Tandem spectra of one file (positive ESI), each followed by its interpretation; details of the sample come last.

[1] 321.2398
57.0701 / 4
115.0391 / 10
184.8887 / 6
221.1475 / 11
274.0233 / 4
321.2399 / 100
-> Ion formula C18H34NaO3+; adduct and structure open. This ion alone may not settle the call. Elutes at 5.7 min.

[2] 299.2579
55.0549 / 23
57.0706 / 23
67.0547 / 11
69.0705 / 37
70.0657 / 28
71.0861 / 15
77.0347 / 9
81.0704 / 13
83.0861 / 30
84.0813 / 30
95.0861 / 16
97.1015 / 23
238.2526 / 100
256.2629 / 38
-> Fragments with one fitting formula: 97.1015 C7H13+, 95.0861 C7H11+, 84.0813 C5H10N+, 81.0704 C6H9+, 67.0547 C5H7+. Often a marker: 84.0813 (lysine or pipecolate immonium); isomers are possible. Elutes at 5.7 min.

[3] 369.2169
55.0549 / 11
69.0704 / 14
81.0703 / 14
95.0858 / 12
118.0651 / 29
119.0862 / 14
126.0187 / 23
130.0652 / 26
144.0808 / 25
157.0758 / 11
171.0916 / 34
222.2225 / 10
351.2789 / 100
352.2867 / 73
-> C22H29N2O3+; most likely C22H28N2O3 as [M+H]+. No structure assigned. This scan alone may not settle the call. Elutes at 5.8 min.
Fragment ions: m/z 55.0549 C4H7+; m/z 69.0704 C5H9+; m/z 81.0703 C6H9+; m/z 95.0858 C7H11+; m/z 118.0651 C8H8N+; m/z 119.0862 C9H11+; m/z 126.0187 C5H4NO3+; m/z 130.0652 C9H8N+; m/z 144.0808 C10H10N+; m/z 157.0758 C10H9N2+; m/z 171.0916 C11H11N2+

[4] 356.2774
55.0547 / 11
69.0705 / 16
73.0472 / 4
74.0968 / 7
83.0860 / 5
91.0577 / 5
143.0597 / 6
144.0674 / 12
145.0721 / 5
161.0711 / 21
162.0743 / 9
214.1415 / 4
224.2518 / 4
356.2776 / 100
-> Fragments with one fitting formula: 83.0860 C6H11+, 74.0968 C4H12N+, 55.0547 C4H7+. Elutes at 5.8 min.

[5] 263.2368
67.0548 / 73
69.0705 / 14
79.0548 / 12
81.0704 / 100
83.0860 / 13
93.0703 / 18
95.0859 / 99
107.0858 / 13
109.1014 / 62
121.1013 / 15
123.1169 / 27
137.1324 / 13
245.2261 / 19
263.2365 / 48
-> Ion formula C18H31O+; adduct and structure open. Elutes at 5.8 min.
Fragment ions: m/z 67.0548 C5H7+; m/z 69.0705 C5H9+; m/z 79.0548 C6H7+; m/z 81.0704 C6H9+; m/z 83.0860 C6H11+; m/z 93.0703 C7H9+; m/z 95.0859 C7H11+; m/z 107.0858 C8H11+; m/z 109.1014 C8H13+; m/z 121.1013 C9H13+; m/z 123.1169 C9H15+; m/z 137.1324 C10H17+; m/z 245.2261 C18H29+; m/z 263.2365 C18H31O+ (precursor)

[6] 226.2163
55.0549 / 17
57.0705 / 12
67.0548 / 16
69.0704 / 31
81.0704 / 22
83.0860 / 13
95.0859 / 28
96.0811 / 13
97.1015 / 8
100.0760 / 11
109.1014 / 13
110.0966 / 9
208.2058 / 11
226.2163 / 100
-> C14H28NO+; most likely C14H27NO as [M+H]+. No structure assigned. Elutes at 5.8 min.
Fragment ions: m/z 55.0549 C4H7+; m/z 57.0705 C4H9+; m/z 67.0548 C5H7+; m/z 69.0704 C5H9+; m/z 81.0704 C6H9+; m/z 83.0860 C6H11+; m/z 95.0859 C7H11+; m/z 96.0811 C6H10N+; m/z 97.1015 C7H13+; m/z 100.0760 C5H10NO+; m/z 109.1014 C8H13+; m/z 110.0966 C7H12N+; m/z 208.2058 C14H26N+; m/z 226.2163 C14H28NO+ (precursor)

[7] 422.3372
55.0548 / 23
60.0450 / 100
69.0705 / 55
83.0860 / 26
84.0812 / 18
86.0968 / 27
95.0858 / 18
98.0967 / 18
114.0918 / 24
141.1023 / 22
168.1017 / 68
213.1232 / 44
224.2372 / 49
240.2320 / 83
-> Fragments with one fitting formula: 141.1023 C7H13N2O+, 114.0918 C6H12NO+, 98.0967 C6H12N+, 95.0858 C7H11+, 86.0968 C5H12N+, 84.0812 C5H10N+, 83.0860 C6H11+. Often a marker: 86.0968 (leucine or isoleucine immonium), 84.0812 (lysine or pipecolate immonium); isomers are possible. Elutes at 5.8 min.

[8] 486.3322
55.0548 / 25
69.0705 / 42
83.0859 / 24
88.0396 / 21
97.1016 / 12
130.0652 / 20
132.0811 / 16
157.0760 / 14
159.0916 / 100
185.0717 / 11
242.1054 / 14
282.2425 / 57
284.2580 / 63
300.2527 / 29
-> Best ion formula, uncertain: C28H44N3O4+. Elutes at 5.8 min.
Fragment ions: m/z 55.0548 C4H7+; m/z 69.0705 C5H9+; m/z 83.0859 C6H11+; m/z 88.0396 C3H6NO2+; m/z 97.1016 C7H13+; m/z 130.0652 C9H8N+; m/z 132.0811 C9H10N+; m/z 157.0760 C10H9N2+; m/z 159.0916 C10H11N2+; m/z 185.0717 C11H9N2O+; m/z 242.1054 C14H14N2O2+•; m/z 282.2425 C17H32NO2+; m/z 284.2580 C17H34NO2+; m/z 300.2527 C17H34NO3+

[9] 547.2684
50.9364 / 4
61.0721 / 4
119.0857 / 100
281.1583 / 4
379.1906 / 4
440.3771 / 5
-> Fragments with one fitting formula: 119.0857 C9H11+. Ranked ion formulas (unconfirmed): C33H39O7+, score 0.34. Elutes at 5.9 min.

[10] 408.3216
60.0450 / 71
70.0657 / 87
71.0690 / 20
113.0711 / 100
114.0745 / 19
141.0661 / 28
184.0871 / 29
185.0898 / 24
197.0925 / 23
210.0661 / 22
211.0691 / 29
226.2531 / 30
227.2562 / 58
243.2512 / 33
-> Best ion formula, uncertain: C23H42N3O3+. Elutes at 5.9 min.
Fragment ions: m/z 60.0450 C2H6NO+; m/z 70.0657 C4H8N+; m/z 113.0711 C5H9N2O+; m/z 141.0661 C6H9N2O2+; m/z 184.0871 C11H10N3+; m/z 197.0925 C9H13N2O3+; m/z 226.2531 C15H32N+

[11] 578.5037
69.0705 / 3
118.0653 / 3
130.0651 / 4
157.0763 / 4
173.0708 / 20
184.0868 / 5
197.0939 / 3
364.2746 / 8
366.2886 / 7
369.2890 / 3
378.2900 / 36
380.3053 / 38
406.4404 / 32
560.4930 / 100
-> Mass differences fit H2O to 560.4930. Ranked ion formulas (unconfirmed): C38H64N3O+, score 0.45. Elutes at 5.9 min.

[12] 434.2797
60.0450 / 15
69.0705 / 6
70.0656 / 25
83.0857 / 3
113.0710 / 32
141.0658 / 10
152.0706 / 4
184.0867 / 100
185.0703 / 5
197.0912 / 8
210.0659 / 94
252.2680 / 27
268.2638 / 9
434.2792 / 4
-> Ranked ion formulas (unconfirmed): C27H36N3O2+, score 0.63. The first would be C27H35N3O2 as [M+H]+. Assuming C27H36N3O2+: main product ions: 210.0659 C12H8N3O+, 185.0703 C11H9N2O+, 184.0867 C11H10N3+, 152.0706 C8H10NO2+, 141.0658 C6H9N2O2+, 113.0710 C5H9N2O+, 70.0656 C4H8N+, 69.0705 C5H9+, 60.0450 C2H6NO+. Elutes at 5.9 min.

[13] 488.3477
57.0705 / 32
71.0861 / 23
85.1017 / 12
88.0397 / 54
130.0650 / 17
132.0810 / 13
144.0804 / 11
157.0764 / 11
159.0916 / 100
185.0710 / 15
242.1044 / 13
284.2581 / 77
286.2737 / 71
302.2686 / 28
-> Best ion formula, uncertain: C28H46N3O4+. Elutes at 5.9 min.
Fragment ions: m/z 57.0705 C4H9+; m/z 71.0861 C5H11+; m/z 85.1017 C6H13+; m/z 88.0397 C3H6NO2+; m/z 130.0650 C9H8N+; m/z 132.0810 C9H10N+; m/z 144.0804 C10H10N+; m/z 157.0764 C10H9N2+; m/z 159.0916 C10H11N2+; m/z 185.0710 C11H9N2O+; m/z 242.1044 C14H14N2O2+•; m/z 284.2581 C17H34NO2+; m/z 286.2737 C17H36NO2+; m/z 302.2686 C17H36NO3+

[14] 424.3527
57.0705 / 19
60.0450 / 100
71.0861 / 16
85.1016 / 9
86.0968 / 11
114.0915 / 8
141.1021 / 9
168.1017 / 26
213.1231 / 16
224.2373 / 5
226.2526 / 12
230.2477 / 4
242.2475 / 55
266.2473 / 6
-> Best ion formula, uncertain: C24H46N3O3+. This ion alone may not settle the call. Elutes at 5.9 min.
Fragment ions: m/z 57.0705 C4H9+; m/z 60.0450 C2H6NO+; m/z 71.0861 C5H11+; m/z 85.1016 C6H13+; m/z 86.0968 C5H12N+; m/z 114.0915 C6H12NO+; m/z 141.1021 C7H13N2O+; m/z 168.1017 C9H14NO2+; m/z 213.1231 C10H17N2O3+; m/z 224.2373 C15H30N+; m/z 226.2526 C15H32N+; m/z 242.2475 C15H32NO+; m/z 266.2473 C17H32NO+

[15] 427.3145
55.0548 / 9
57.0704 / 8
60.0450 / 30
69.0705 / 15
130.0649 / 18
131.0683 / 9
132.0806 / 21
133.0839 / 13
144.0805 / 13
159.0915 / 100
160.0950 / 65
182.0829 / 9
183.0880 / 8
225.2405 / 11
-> Fragments with one fitting formula: 159.0915 C10H11N2+, 144.0805 C10H10N+, 132.0806 C9H10N+, 130.0649 C9H8N+. Often a marker: 159.0915 (tryptophan immonium), 130.0649 (indole methylene); isomers are possible. Elutes at 6.0 min.

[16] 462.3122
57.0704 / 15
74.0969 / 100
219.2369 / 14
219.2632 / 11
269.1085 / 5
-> Fragments with one fitting formula: 74.0969 C4H12N+, 57.0704 C4H9+. Elutes at 6.0 min.

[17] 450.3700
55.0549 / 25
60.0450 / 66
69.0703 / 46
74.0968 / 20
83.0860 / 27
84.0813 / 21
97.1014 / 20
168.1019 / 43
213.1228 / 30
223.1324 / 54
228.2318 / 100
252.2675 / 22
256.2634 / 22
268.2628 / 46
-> Fragments with one fitting formula: 97.1014 C7H13+, 84.0813 C5H10N+, 83.0860 C6H11+, 74.0968 C4H12N+, 69.0703 C5H9+. Often a marker: 84.0813 (lysine or pipecolate immonium); isomers are possible. Elutes at 6.0 min.

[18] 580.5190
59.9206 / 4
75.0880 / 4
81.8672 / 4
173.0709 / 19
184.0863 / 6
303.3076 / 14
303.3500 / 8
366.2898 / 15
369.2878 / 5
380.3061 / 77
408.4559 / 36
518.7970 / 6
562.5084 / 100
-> Mass differences fit H2O to 562.5084. Ranked ion formulas (unconfirmed): C38H66N3O+, score 0.37. Elutes at 6.0 min.

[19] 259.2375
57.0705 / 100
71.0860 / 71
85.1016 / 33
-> C14H31N2O2+; most likely C14H30N2O2 as [M+H]+. No structure assigned. Elutes at 6.0 min.
Candidates for C14H30N2O2 [M+H]+, with the chance of each: Nitrosoxacin C, CC(C)CCCCCCCCCCCN(O)N=O, p=8%; CCCCCCCCCCCCCC[N+]([O-])=NO (in silico), p=6%; CCCCCCCCCCCCCCN[N+](=O)[O-] (in silico), p=4%; something else, p=82%
Fragment ions: m/z 57.0705 C4H9+; m/z 71.0860 C5H11+; m/z 85.1016 C6H13+

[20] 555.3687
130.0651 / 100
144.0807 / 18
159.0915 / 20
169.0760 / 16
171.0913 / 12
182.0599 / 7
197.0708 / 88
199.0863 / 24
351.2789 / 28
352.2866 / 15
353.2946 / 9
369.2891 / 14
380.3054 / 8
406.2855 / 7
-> Fragments with one fitting formula: 171.0913 C11H11N2+, 159.0915 C10H11N2+, 144.0807 C10H10N+, 130.0651 C9H8N+. Often a marker: 159.0915 (tryptophan immonium), 130.0651 (indole methylene); isomers are possible. Ranked ion formulas (unconfirmed): C35H47N4O2+, score 0.10. Elutes at 6.0 min.

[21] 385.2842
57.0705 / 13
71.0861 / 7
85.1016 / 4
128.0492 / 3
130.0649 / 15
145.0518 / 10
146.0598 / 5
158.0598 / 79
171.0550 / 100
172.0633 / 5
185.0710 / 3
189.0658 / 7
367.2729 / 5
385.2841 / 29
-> C24H37N2O2+; most likely C24H36N2O2 as [M+H]+. No structure assigned. Elutes at 6.1 min.
Fragment ions: m/z 57.0705 C4H9+; m/z 71.0861 C5H11+; m/z 130.0649 C9H8N+; m/z 145.0518 C9H7NO+•; m/z 146.0598 C9H8NO+; m/z 158.0598 C10H8NO+; m/z 171.0550 C10H7N2O+; m/z 189.0658 C10H9N2O2+; m/z 385.2841 C24H37N2O2+ (precursor)

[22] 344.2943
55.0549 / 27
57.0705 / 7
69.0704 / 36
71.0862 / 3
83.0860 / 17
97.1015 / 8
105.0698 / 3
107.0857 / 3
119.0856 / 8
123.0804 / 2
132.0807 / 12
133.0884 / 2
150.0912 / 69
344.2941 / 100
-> Best ion formula, uncertain: C23H38NO+. Elutes at 6.1 min.
Fragment ions: m/z 55.0549 C4H7+; m/z 57.0705 C4H9+; m/z 69.0704 C5H9+; m/z 71.0862 C5H11+; m/z 83.0860 C6H11+; m/z 97.1015 C7H13+; m/z 105.0698 C8H9+; m/z 119.0856 C9H11+; m/z 132.0807 C9H10N+; m/z 150.0912 C9H12NO+; m/z 344.2941 C23H38NO+ (precursor)

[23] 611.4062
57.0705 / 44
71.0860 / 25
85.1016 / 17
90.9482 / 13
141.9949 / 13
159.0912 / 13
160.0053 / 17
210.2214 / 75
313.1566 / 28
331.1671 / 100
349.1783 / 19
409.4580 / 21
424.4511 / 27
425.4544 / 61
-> Fragments with one fitting formula: 85.1016 C6H13+, 71.0860 C5H11+. Elutes at 6.1 min.

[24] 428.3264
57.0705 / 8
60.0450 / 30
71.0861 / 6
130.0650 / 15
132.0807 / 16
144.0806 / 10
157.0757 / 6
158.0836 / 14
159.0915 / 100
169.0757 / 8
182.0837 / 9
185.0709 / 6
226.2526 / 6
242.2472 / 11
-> Ranked ion formulas (unconfirmed): C26H42N3O2+, score 0.80. The first would be C26H41N3O2 as [M+H]+. Assuming C26H42N3O2+: main product ions: 242.2472 C15H32NO+, 226.2526 C15H32N+, 185.0709 C11H9N2O+, 169.0757 C11H9N2+, 159.0915 C10H11N2+, 157.0757 C10H9N2+, 144.0806 C10H10N+, 132.0807 C9H10N+, 130.0650 C9H8N+, 71.0861 C5H11+, 60.0450 C2H6NO+, 57.0705 C4H9+. Elutes at 6.1 min.

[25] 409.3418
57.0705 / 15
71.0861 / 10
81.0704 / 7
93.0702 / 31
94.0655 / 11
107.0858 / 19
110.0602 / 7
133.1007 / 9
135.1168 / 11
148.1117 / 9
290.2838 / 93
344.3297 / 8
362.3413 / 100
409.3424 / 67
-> Best ion formula, uncertain: C24H45N2O3+. Elutes at 6.1 min.
Fragment ions: m/z 57.0705 C4H9+; m/z 71.0861 C5H11+; m/z 81.0704 C6H9+; m/z 93.0702 C7H9+; m/z 94.0655 C6H8N+; m/z 107.0858 C8H11+; m/z 110.0602 C6H8NO+; m/z 133.1007 C10H13+; m/z 135.1168 C10H15+; m/z 148.1117 C10H14N+; m/z 290.2838 C20H36N+; m/z 409.3424 C24H45N2O3+ (precursor)

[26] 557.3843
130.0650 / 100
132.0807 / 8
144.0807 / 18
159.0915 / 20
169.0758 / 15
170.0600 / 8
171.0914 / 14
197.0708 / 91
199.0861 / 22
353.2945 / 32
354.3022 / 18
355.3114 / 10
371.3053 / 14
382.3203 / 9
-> Fragments with one fitting formula: 171.0914 C11H11N2+, 159.0915 C10H11N2+, 144.0807 C10H10N+, 132.0807 C9H10N+, 130.0650 C9H8N+. Often a marker: 159.0915 (tryptophan immonium), 130.0650 (indole methylene); isomers are possible. Elutes at 6.2 min.

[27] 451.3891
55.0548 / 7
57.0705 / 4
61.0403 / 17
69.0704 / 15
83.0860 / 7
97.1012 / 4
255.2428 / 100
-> Best ion formula, uncertain: C27H51N2O3+. Elutes at 6.2 min.
Fragment ions: m/z 55.0548 C4H7+; m/z 69.0704 C5H9+; m/z 83.0860 C6H11+; m/z 97.1012 C7H13+; m/z 255.2428 C15H31N2O+

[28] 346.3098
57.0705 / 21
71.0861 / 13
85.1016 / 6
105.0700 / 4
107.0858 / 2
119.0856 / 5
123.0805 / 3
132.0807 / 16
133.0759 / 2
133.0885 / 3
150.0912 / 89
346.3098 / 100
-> Best ion formula, uncertain: C23H40NO+. Elutes at 6.2 min.
Fragment ions: m/z 57.0705 C4H9+; m/z 71.0861 C5H11+; m/z 85.1016 C6H13+; m/z 105.0700 C8H9+; m/z 119.0856 C9H11+; m/z 132.0807 C9H10N+; m/z 150.0912 C9H12NO+; m/z 346.3098 C23H40NO+ (precursor)

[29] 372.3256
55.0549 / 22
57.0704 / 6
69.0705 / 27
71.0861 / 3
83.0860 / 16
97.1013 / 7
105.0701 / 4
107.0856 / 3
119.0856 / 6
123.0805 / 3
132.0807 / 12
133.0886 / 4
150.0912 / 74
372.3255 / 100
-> Fragments with one fitting formula: 150.0912 C9H12NO+, 132.0807 C9H10N+, 119.0856 C9H11+, 105.0701 C8H9+, 97.1013 C7H13+, 83.0860 C6H11+. Elutes at 6.3 min.

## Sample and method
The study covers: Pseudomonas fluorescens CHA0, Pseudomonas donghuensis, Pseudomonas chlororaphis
MS platform: Q Exactive HF
Preparation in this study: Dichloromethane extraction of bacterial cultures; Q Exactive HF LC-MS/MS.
Extract: dichloromethane
Study: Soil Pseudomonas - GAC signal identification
